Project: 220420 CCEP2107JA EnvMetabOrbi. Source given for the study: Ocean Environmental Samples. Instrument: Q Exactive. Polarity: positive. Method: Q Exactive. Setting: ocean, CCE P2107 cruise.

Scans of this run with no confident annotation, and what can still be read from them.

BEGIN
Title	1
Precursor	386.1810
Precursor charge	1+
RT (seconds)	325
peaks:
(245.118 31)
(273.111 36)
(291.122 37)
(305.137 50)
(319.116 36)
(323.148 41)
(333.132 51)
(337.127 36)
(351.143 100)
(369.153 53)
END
C18H28NO8+; most likely C18H24O8 as [M+NH4]+. No structure assigned.

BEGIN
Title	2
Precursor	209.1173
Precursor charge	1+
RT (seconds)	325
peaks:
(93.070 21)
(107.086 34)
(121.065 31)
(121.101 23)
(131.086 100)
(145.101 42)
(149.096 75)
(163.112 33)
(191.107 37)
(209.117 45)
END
Tentatively 12-hydroxyjasmonic acid, O=C(O)CC1CCC(=O)C1CC=CCCO or a related isomer (C12H18O4, [M+H-H2O]+). Estimated probability 0.65.
Possible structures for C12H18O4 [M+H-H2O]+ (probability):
  0.11 12-hydroxyjasmonic acid, O=C(O)CC1CCC(=O)C1CC=CCCO
  0.06 4'-hydroxyjasmonic acid, CC(O)C=CCC1C(=O)CCC1CC(=O)O
  0.83 something else
Assigned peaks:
  209.117 precursor
  191.107 C12H15O2+ (H2O lost)
  163.112 C11H15O+ (CH2O2 lost)
  149.096 C10H13O+ (C2H4O2 lost)
  145.101 C11H13+ (CH2O2 + H2O lost)
  131.086 C10H11+ (C2H6O3 lost)
  121.101 C9H13+ (C3H4O3 lost)
  121.065 C8H9O+ (C4H8O2 lost)
  107.086 C8H11+ (C4H6O3 lost)
  93.070 C7H9+ (C5H8O3 lost)

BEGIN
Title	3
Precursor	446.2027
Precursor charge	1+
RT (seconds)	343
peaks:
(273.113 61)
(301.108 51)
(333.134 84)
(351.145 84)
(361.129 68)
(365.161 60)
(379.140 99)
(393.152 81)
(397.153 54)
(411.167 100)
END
C20H32NO10+; most likely C20H28O10 as [M+NH4]+. No structure assigned. Estimated probability 0.89.
Assigned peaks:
  379.140 C19H23O8+ (CH9NO2 lost)
  361.129 C19H21O7+ (CH11NO3 lost)
  333.134 C18H21O6+ (C2H11NO4 lost)
  301.108 C17H17O5+ (C3H15NO5 lost)

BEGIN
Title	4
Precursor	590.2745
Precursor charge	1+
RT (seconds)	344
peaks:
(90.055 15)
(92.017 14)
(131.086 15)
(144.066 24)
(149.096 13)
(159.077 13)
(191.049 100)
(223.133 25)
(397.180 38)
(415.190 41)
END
Candidate ion formulas, none certain: C26H44N3O10S+ (score 0.65, explains 100%). If C26H44N3O10S+: fragments: 415.190 C19H31N2O6S+, 397.180 C19H29N2O5S+, 223.133 C13H19O3+, 159.077 C6H11N2O3+, 149.096 C10H13O+, 144.066 C6H10NO3+, 131.086 C10H11+, 92.017 C2H6NOS+, 90.055 C3H8NO2+.

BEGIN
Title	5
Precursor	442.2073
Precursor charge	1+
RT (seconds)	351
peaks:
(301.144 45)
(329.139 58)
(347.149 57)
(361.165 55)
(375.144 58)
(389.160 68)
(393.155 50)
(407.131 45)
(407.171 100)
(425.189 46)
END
Candidate ion formulas, none certain: C21H32NO9+ (score 0.63, explains 77%). If right, neutral C21H28O9, [M+NH4]+. If C21H32NO9+: peaks explained: 407.171 C21H27O8+, 393.155 C20H25O8+, 389.160 C21H25O7+, 375.144 C20H23O7+, 361.165 C20H25O6+, 347.149 C19H23O6+, 329.139 C19H21O5+, 301.144 C18H21O4+. Neutral losses: H2O + NH3 to 407.171.

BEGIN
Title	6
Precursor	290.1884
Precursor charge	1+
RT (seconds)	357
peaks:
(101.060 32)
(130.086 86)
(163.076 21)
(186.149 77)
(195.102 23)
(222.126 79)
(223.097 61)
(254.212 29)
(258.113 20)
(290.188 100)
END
Probably not a sample metabolite as such: calcium adduct ion, CaC12H30N2O3+. Estimated probability 0.51.

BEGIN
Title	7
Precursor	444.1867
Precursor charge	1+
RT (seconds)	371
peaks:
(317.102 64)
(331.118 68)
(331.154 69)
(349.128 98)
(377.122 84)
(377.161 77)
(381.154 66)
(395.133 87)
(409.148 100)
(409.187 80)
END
C20H30NO10+; most likely C20H26O10 as [M+NH4]+. No structure assigned. Estimated probability 0.92.
Assigned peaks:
  395.133 C19H23O9+ (CH7NO lost)
  381.154 C19H25O8+ (CH5NO2 lost)
  377.122 C19H21O8+ (CH9NO2 lost)
  349.128 C18H21O7+ (C2H9NO3 lost)
  331.154 C19H23O5+ (CH7NO5 lost)
  331.118 C18H19O6+ (C2H11NO4 lost)
  317.102 C17H17O6+ (C3H13NO4 lost)

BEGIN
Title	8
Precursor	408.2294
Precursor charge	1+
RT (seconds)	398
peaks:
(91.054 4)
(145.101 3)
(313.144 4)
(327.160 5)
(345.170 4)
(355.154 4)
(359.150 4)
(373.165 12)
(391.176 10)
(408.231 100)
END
By mass alone: 145.101 C11H13+, 91.054 C7H7+. Often a marker: 91.054 (benzyl or tropylium); isomers are possible.

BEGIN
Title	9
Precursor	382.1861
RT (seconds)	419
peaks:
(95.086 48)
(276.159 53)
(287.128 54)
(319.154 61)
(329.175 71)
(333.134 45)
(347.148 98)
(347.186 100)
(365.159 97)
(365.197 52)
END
The ion is C19H28NO7+. Estimated probability 0.97.
Assigned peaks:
  365.159 C19H25O7+ (NH3 lost)
  347.148 C19H23O6+ (H2O + NH3 lost)
  333.134 C18H21O6+ (CH7NO lost)
  319.154 C18H23O5+ (CH5NO2 lost)
  287.128 C17H19O4+ (C2H9NO3 lost)
  276.159 C16H22NO3+ (C3H6O4 lost)
  95.086 C7H11+

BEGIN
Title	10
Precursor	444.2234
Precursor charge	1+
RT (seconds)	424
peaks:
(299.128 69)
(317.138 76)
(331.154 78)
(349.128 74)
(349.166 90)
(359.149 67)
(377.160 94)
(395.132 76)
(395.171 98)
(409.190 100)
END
C21H34NO9+; most likely C21H30O9 as [M+NH4]+. No structure assigned. Estimated probability 0.97.
Assigned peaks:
  395.171 C20H27O8+ (CH7NO lost)
  377.160 C20H25O7+ (CH9NO2 lost)
  359.149 C20H23O6+ (CH11NO3 lost)
  349.166 C19H25O6+ (C2H9NO3 lost)
  349.128 C18H21O7+ (C3H13NO2 lost)
  331.154 C19H23O5+ (C2H11NO4 lost)
  317.138 C18H21O5+ (C3H13NO4 lost)
  299.128 C18H19O4+ (C3H15NO5 lost)

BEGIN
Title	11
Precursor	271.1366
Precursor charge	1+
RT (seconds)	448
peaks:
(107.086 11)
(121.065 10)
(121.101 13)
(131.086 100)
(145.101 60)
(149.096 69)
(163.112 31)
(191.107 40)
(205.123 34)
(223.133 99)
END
Best ion formula, uncertain: C14H23O3S+. Estimated probability 0.75.
Assigned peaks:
  223.133 C13H19O3+ (CH4S lost)
  205.123 C13H17O2+ (CH6OS lost)
  191.107 C12H15O2+ (C2H8OS lost)
  163.112 C11H15O+ (C3H8O2S lost)
  149.096 C10H13O+ (C4H10O2S lost)
  145.101 C11H13+ (C3H10O3S lost)
  131.086 C10H11+ (C4H12O3S lost)
  121.101 C9H13+ (C5H10O3S lost)
  121.065 C8H9O+ (C6H14O2S lost)
  107.086 C8H11+ (C6H12O3S lost)

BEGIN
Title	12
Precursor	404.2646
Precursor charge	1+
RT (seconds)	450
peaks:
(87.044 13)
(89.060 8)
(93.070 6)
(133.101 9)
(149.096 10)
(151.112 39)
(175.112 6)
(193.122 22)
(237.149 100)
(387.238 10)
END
C20H38NO7+; most likely C20H34O7 as [M+NH4]+. No structure assigned. Much of the strong signal is not assigned to this ion.

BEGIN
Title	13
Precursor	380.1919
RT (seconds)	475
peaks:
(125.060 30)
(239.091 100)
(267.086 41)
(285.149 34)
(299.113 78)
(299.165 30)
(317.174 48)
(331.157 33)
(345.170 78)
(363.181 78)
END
By mass alone: 125.060 C7H9O2+.

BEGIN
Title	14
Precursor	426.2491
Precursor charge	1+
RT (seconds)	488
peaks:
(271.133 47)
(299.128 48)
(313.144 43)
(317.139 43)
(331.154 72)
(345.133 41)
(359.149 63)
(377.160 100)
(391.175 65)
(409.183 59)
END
C22H36NO7+; most likely C22H32O7 as [M+NH4]+. No structure assigned. Much of the strong signal is not assigned to this ion.

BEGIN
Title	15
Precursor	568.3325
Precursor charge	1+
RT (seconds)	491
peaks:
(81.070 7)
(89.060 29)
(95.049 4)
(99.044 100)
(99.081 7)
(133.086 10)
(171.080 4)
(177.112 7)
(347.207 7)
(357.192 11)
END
C26H50NO12+; most likely C26H46O12 as [M+NH4]+. No structure assigned. Estimated probability 0.77.
Assigned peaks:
  347.207 C17H31O7+
  177.112 C8H17O4+
  171.080 C12H11O+
  99.081 C6H11O+
  99.044 C5H7O2+
  89.060 C4H9O2+
  81.070 C6H9+

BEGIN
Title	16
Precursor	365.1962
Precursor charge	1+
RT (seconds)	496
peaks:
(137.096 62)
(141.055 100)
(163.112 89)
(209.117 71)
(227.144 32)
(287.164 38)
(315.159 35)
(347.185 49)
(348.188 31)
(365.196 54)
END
C20H29O6+; most likely C20H28O6 as [M+H]+. No structure assigned. Estimated probability 0.86.
Assigned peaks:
  365.196 precursor
  347.185 C20H27O5+ (H2O lost)
  315.159 C19H23O4+ (CH6O2 lost)
  287.164 C18H23O3+ (C2H6O3 lost)
  227.144 C16H19O+ (C4H10O5 lost)
  209.117 C12H17O3+ (C8H12O3 lost)
  163.112 C11H15O+
  141.055 C7H9O3+
  137.096 C9H13O+

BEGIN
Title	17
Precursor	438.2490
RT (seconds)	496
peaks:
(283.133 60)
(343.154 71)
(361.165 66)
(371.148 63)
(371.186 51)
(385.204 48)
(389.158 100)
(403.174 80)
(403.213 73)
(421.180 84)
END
C23H36NO7+; most likely C23H32O7 as [M+NH4]+. No structure assigned. Estimated probability 0.95.
Assigned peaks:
  371.186 C22H27O5+ (CH9NO2 lost)
  361.165 C20H25O6+ (C3H11NO lost)
  343.154 C20H23O5+ (C3H13NO2 lost)

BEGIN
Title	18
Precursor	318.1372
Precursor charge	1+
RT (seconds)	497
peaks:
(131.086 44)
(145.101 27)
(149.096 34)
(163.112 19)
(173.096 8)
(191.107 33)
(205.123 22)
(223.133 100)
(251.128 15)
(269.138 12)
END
Best ion formula, uncertain: C14H24NO5S+. Estimated probability 0.72.
Assigned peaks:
  269.138 C14H21O5+ (H3NS lost)
  251.128 C14H19O4+ (H5NOS lost)
  223.133 C13H19O3+ (CH5NO2S lost)
  205.123 C13H17O2+ (CH7NO3S lost)
  191.107 C12H15O2+ (C2H9NO3S lost)
  173.096 C12H13O+ (C2H11NO4S lost)
  163.112 C11H15O+ (C3H9NO4S lost)
  149.096 C10H13O+ (C4H11NO4S lost)
  145.101 C11H13+ (C3H11NO5S lost)
  131.086 C10H11+ (C4H13NO5S lost)

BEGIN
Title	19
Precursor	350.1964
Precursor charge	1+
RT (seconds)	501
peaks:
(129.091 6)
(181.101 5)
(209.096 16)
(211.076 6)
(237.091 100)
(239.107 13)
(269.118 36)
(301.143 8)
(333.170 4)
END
C19H28NO5+; most likely C19H24O5 as [M+NH4]+. No structure assigned. Estimated probability 0.83.
Assigned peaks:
  301.143 C18H21O4+ (CH7NO lost)
  269.118 C17H17O3+ (C2H11NO2 lost)
  239.107 C16H15O2+ (C3H13NO3 lost)
  237.091 C16H13O2+ (C3H15NO3 lost)
  181.101 C14H13+ (C5H15NO5 lost)
  129.091 C7H13O2+

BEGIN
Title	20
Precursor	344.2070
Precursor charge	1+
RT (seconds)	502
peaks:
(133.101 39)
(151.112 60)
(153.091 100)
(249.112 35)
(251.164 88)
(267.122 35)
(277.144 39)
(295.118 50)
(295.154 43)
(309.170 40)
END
Best ion formula, uncertain: C17H30NO6+. Estimated probability 0.64.
Assigned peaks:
  309.170 C17H25O5+ (H2O + NH3 lost)
  295.154 C16H23O5+ (CH7NO lost)
  277.144 C16H21O4+ (CH9NO2 lost)
  267.122 C14H19O5+ (C3H11NO lost)
  251.164 C15H23O3+ (C2H7NO3 lost)
  249.112 C14H17O4+ (C3H13NO2 lost)
  153.091 C9H13O2+ (C8H17NO4 lost)
  151.112 C10H15O+ (C7H15NO5 lost)

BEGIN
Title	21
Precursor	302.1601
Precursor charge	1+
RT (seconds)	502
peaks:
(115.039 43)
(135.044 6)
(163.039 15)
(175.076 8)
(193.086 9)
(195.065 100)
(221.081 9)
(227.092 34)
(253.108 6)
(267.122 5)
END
C14H24NO6+; most likely C14H20O6 as [M+NH4]+. No structure assigned. Much of the strong signal is not assigned to this ion.

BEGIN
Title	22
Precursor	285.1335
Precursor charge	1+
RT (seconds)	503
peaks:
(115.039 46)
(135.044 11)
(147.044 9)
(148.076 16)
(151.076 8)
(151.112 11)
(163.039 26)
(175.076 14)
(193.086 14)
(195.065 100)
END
C14H21O6+; most likely C14H20O6 as [M+H]+. No structure assigned. Estimated probability 0.84.
Assigned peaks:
  195.065 C10H11O4+ (C4H10O2 lost)
  193.086 C11H13O3+ (C3H8O3 lost)
  175.076 C11H11O2+ (C3H10O4 lost)
  151.112 C10H15O+ (C4H6O5 lost)
  151.076 C9H11O2+ (C5H10O4 lost)
  147.044 C9H7O2+ (C5H14O4 lost)
  135.044 C8H7O2+ (C6H14O4 lost)
  115.039 C5H7O3+ (C9H14O3 lost)

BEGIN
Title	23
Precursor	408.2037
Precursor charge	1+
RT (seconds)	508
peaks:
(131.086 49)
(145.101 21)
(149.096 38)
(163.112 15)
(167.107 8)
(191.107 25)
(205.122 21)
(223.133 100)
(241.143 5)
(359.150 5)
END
Candidate ion formulas, none certain: C16H35NNaO7S+ (score 0.69, explains 95%). If right, neutral C16H35NO7S, [M+Na]+. If C16H35NNaO7S+: peaks explained: 241.143 C13H21O4+, 223.133 C13H19O3+, 205.122 C13H17O2+, 191.107 C12H15O2+, 167.107 C10H15O2+, 163.112 C11H15O+, 149.096 C10H13O+, 145.101 C11H13+, 131.086 C10H11+.

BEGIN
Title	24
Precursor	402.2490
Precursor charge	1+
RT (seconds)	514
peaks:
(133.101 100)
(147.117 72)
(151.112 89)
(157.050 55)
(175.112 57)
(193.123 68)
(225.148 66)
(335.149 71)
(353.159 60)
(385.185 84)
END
Best ion formula, uncertain: C20H36NO7+. Estimated probability 0.57.
Assigned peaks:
  225.148 C13H21O3+ (C7H15NO4 lost)
  193.123 C12H17O2+
  175.112 C12H15O+
  157.050 C7H9O4+
  151.112 C10H15O+
  147.117 C11H15+

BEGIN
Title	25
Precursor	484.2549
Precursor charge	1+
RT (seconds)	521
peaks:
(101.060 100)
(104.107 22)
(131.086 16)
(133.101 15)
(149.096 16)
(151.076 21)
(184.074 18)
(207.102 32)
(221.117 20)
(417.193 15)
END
Best ion formula, uncertain: C24H38NO9+. This scan alone may not settle the call. Estimated probability 0.80.
Assigned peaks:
  221.117 C13H17O3+
  207.102 C12H15O3+
  184.074 C9H12O4+•
  151.076 C9H11O2+
  149.096 C10H13O+
  131.086 C10H11+
  101.060 C5H9O2+

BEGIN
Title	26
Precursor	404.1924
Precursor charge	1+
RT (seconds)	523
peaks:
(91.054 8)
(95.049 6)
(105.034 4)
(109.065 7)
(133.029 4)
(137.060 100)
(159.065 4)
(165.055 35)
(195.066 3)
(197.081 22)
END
Best ion formula, uncertain: C18H30NO9+. Estimated probability 0.56.
Assigned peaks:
  197.081 C10H13O4+
  165.055 C9H9O3+
  137.060 C8H9O2+
  133.029 C8H5O2+
  109.065 C7H9O+
  95.049 C6H7O+
  91.054 C7H7+

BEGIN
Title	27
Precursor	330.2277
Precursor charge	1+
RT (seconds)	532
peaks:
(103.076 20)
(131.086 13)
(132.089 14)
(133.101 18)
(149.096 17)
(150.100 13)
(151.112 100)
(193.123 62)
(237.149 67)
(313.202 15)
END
Tentatively CCC=CCC1C(=O)CCC1CC(=O)OCCOCCOC or a related isomer (C17H28O5, [M+NH4]+). Estimated probability 0.52.
Possible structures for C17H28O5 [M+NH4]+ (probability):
  0.37 CCC=CCC1C(=O)CCC1CC(=O)OCCOCCOC
  0.63 something else
Assigned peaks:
  313.202 C17H29O5+ (NH3 lost)
  237.149 C14H21O3+ (C3H11NO2 lost)
  151.112 C10H15O+ (C7H17NO4 lost)
  149.096 C10H13O+ (C7H19NO4 lost)
  131.086 C10H11+ (C7H21NO5 lost)
  103.076 C5H11O2+

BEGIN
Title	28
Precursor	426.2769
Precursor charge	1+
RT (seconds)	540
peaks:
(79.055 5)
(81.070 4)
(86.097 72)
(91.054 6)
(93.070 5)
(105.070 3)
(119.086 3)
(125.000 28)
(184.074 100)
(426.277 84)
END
Best ion formula, uncertain: C23H41NO4P+. Estimated probability 0.53.
Assigned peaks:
  426.277 precursor
  184.074 C5H15NO4P+
  125.000 C2H6O4P+
  93.070 C7H9+
  91.054 C7H7+
  86.097 C5H12N+
  79.055 C6H7+

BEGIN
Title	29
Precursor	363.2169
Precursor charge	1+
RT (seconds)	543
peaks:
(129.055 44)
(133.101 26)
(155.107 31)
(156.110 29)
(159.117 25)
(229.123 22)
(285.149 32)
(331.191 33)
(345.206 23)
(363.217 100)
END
The ion is C21H31O5+. This scan alone may not settle the call. Estimated probability 0.98.
Assigned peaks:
  363.217 precursor
  345.206 C21H29O4+ (H2O lost)
  331.191 C20H27O4+ (CH4O lost)
  285.149 C18H21O3+ (C3H10O2 lost)
  229.123 C15H17O2+ (C6H14O3 lost)
  159.117 C12H15+
  155.107 C9H15O2+
  129.055 C6H9O3+

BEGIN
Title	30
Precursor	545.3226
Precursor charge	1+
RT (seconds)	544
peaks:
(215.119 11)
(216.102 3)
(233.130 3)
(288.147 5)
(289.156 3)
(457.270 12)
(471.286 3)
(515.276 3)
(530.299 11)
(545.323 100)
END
Best ion formula, uncertain: C30H45N2O7+. Estimated probability 0.72.
Assigned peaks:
  545.323 precursor
  530.299 C29H42N2O7+•
  515.276 C28H39N2O7+ (C2H6 lost)
  471.286 C27H39N2O5+ (C3H6O2 lost)
  457.270 C26H37N2O5+ (C4H8O2 lost)
  288.147 C16H20N2O3+•
  216.102 C13H14NO2+
  215.119 C13H15N2O+

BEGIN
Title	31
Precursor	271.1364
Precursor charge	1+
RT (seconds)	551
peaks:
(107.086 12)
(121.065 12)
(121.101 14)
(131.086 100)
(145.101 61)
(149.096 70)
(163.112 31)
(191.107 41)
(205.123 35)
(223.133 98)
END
Best ion formula, uncertain: C14H23O3S+. Estimated probability 0.75.
Assigned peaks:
  223.133 C13H19O3+ (CH4S lost)
  205.123 C13H17O2+ (CH6OS lost)
  191.107 C12H15O2+ (C2H8OS lost)
  163.112 C11H15O+ (C3H8O2S lost)
  149.096 C10H13O+ (C4H10O2S lost)
  145.101 C11H13+ (C3H10O3S lost)
  131.086 C10H11+ (C4H12O3S lost)
  121.101 C9H13+ (C5H10O3S lost)
  121.065 C8H9O+ (C6H14O2S lost)
  107.086 C8H11+ (C6H12O3S lost)

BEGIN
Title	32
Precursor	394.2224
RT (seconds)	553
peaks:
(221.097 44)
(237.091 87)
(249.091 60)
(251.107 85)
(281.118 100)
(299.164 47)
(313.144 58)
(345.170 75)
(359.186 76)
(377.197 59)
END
C21H32NO6+; most likely C21H28O6 as [M+NH4]+. No structure assigned. Estimated probability 0.83.
Assigned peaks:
  377.197 C21H29O6+ (NH3 lost)
  359.186 C21H27O5+ (H2O + NH3 lost)
  345.170 C20H25O5+ (CH7NO lost)
  313.144 C19H21O4+ (C2H11NO2 lost)
  299.164 C19H23O3+ (C2H9NO3 lost)
  281.118 C18H17O3+ (C3H15NO3 lost)

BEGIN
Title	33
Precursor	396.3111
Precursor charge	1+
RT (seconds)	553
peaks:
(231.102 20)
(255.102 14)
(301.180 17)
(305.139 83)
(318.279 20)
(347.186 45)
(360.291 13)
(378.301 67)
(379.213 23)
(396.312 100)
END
The ion is C23H42NO4+. This scan alone may not settle the call. Much of the strong signal is not assigned to this ion.

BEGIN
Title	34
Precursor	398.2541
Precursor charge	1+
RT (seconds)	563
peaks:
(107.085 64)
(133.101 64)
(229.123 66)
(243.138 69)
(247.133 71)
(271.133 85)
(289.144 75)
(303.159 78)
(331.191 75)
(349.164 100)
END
C21H36NO6+; most likely C21H32O6 as [M+NH4]+. No structure assigned. Estimated probability 0.95.
Assigned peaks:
  331.191 C20H27O4+ (CH9NO2 lost)
  303.159 C18H23O4+ (C3H13NO2 lost)
  107.085 C8H11+
